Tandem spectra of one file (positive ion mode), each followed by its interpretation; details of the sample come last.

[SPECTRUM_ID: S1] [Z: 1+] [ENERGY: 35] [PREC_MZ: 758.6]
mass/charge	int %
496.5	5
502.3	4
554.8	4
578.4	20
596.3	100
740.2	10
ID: Ion formula probably C42H81NO8P+. A better scan would help confirm this. Retention time: 1793 s.

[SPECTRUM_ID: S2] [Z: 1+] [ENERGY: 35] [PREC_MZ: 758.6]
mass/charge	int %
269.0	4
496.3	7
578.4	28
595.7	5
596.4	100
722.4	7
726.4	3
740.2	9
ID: Ion formula probably C42H81NO8P+. A better scan would help confirm this. Retention time: 1794 s.

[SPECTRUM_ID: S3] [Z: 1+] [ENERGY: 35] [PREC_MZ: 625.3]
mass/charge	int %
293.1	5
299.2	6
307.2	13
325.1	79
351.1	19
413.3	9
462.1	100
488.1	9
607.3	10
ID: Tentatively Grossamide or its isomer, COc1cc(C2Oc3c(OC)cc(C=CC(=O)NCCc4ccc(O)cc4)cc3C2C(=O)NCCc2ccc(O)cc2)ccc1O or a related isomer (C36H36N2O8, [M+H]+). A better scan would help confirm this. Retention time: 1796 s.
Possible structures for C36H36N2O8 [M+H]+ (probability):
- Grossamide or its isomer, COc1cc(C2Oc3c(OC)cc(C=CC(=O)NCCc4ccc(O)cc4)cc3C2C(=O)NCCc2ccc(O)cc2)ccc1O 0.27
- Heliotropamide, COc1cc(C=C2C(=O)N(CCc3ccc(O)cc3)C(c3ccc(O)c(OC)c3)C2C(=O)NCCc2ccc(O)cc2)ccc1O 0.04
- COc1ccc(C2Oc3c(O)cc(C=CC(=O)NCCc4ccc(O)cc4)cc3C2C(=O)NCCc2ccc(O)cc2)cc1OC 0.04
- COc1cc(O)cc(C2Oc3c(OC)cc(C=CC(=O)NCCc4ccc(O)cc4)cc3C2C(=O)NCCc2ccc(O)cc2)c1 0.03
- something else 0.62

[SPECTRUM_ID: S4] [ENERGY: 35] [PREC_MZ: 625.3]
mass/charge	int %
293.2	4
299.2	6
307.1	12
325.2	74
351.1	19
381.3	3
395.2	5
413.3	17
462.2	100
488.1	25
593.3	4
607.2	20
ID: Tentatively Grossamide or its isomer, COc1cc(C2Oc3c(OC)cc(C=CC(=O)NCCc4ccc(O)cc4)cc3C2C(=O)NCCc2ccc(O)cc2)ccc1O or a related isomer (C36H36N2O8, [M+H]+). A better scan would help confirm this. Retention time: 1799 s.
Possible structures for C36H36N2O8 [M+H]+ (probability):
- Grossamide or its isomer, COc1cc(C2Oc3c(OC)cc(C=CC(=O)NCCc4ccc(O)cc4)cc3C2C(=O)NCCc2ccc(O)cc2)ccc1O 0.27
- Heliotropamide, COc1cc(C=C2C(=O)N(CCc3ccc(O)cc3)C(c3ccc(O)c(OC)c3)C2C(=O)NCCc2ccc(O)cc2)ccc1O 0.04
- COc1ccc(C2Oc3c(O)cc(C=CC(=O)NCCc4ccc(O)cc4)cc3C2C(=O)NCCc2ccc(O)cc2)cc1OC 0.04
- COc1cc(O)cc(C2Oc3c(OC)cc(C=CC(=O)NCCc4ccc(O)cc4)cc3C2C(=O)NCCc2ccc(O)cc2)c1 0.03
- something else 0.62

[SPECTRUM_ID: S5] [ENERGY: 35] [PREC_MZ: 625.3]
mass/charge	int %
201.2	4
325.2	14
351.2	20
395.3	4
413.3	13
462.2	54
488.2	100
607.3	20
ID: Tentatively Grossamide or its isomer, COc1cc(C2Oc3c(OC)cc(C=CC(=O)NCCc4ccc(O)cc4)cc3C2C(=O)NCCc2ccc(O)cc2)ccc1O or a related isomer (C36H36N2O8, [M+H]+). A better scan would help confirm this. Retention time: 1805 s.
Possible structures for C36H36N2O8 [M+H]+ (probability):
- Grossamide or its isomer, COc1cc(C2Oc3c(OC)cc(C=CC(=O)NCCc4ccc(O)cc4)cc3C2C(=O)NCCc2ccc(O)cc2)ccc1O 0.27
- Heliotropamide, COc1cc(C=C2C(=O)N(CCc3ccc(O)cc3)C(c3ccc(O)c(OC)c3)C2C(=O)NCCc2ccc(O)cc2)ccc1O 0.04
- COc1ccc(C2Oc3c(O)cc(C=CC(=O)NCCc4ccc(O)cc4)cc3C2C(=O)NCCc2ccc(O)cc2)cc1OC 0.04
- COc1cc(O)cc(C2Oc3c(OC)cc(C=CC(=O)NCCc4ccc(O)cc4)cc3C2C(=O)NCCc2ccc(O)cc2)c1 0.03
- something else 0.62

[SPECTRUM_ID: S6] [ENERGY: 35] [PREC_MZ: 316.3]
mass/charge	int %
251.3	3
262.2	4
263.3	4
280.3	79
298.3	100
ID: Ion formula probably C18H38NO3+. A better scan would help confirm this. Retention time: 1817 s.

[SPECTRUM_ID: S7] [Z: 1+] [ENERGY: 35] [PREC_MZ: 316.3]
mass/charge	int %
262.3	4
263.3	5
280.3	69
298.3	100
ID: Ion formula probably C18H38NO3+. Retention time: 1819 s.

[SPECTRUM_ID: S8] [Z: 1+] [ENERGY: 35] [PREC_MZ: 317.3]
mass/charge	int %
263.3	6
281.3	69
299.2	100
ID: Ion formula probably C18H38NO3+. The selected precursor is its M+1 isotope peak. Retention time: 1820 s.

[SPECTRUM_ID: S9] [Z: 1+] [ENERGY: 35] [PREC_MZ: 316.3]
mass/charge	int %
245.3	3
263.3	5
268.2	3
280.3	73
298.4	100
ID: Ion formula probably C18H38NO3+. A better scan would help confirm this. Retention time: 1823 s.

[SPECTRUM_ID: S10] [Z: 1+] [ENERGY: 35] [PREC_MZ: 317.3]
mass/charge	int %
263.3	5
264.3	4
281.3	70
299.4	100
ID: Ion formula probably C18H38NO3+. The selected precursor is its M+1 isotope peak. Retention time: 1823 s.

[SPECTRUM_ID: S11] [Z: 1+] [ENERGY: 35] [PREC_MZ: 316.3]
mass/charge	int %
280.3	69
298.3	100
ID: Ion formula probably C18H38NO3+. A better scan would help confirm this. Retention time: 1824 s.

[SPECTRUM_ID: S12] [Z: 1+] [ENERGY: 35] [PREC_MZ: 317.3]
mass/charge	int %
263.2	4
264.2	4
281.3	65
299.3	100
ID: Ion formula probably C18H38NO3+. The selected precursor is its M+1 isotope peak. Retention time: 1825 s.

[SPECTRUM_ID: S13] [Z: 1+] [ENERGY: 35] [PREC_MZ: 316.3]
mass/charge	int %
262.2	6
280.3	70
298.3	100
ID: Ion formula probably C18H38NO3+. A better scan would help confirm this. Retention time: 1826 s.

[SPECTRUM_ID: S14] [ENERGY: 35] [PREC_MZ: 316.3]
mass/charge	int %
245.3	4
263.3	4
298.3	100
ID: Ion formula probably C18H38NO3+. A better scan would help confirm this. Retention time: 1828 s.

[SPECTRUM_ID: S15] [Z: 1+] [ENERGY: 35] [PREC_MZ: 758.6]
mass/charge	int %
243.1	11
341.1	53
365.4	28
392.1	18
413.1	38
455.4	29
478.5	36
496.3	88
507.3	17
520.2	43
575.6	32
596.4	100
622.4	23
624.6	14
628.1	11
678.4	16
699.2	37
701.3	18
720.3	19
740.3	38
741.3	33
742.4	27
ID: Ion formula probably C42H81NO8P+. Retention time: 1829 s.

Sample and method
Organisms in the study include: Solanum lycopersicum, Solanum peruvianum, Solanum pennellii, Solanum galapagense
Acquired on: LTQ-FT (Thermo Fisher Scientific)
This injection: tissue: fruit; organism: Solanum pimpinellifolium; cultivar: LA1589
Study: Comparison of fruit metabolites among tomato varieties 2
